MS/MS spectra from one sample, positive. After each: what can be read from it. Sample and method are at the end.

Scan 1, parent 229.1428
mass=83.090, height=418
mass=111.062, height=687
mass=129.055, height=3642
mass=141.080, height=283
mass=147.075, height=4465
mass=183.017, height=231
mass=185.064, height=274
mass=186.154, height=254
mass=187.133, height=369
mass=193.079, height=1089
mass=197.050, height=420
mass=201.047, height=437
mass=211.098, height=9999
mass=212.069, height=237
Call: Ion formula probably C12H21O4+. A better scan would help confirm this. Some main peaks are unassigned, so the spectrum may be mixed. Retention 555 s.

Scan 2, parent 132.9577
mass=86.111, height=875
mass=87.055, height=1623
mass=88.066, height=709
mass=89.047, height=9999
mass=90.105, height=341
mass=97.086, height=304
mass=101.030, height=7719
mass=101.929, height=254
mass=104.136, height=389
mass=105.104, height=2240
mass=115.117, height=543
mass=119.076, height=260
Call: Reads as inorganic or metal-containing ion. A better scan would help confirm this. Retention 556 s.

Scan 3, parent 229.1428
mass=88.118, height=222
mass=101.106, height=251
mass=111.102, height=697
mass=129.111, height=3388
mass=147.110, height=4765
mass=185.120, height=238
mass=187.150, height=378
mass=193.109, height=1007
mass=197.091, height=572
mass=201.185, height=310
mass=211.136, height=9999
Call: Ion formula probably C12H21O4+. A better scan would help confirm this. Retention 556 s.

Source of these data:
Species: Homo sapiens
MS platform: LTQ Orbitrap Velos (Thermo Scientific)
Material: maternal plasma
Title: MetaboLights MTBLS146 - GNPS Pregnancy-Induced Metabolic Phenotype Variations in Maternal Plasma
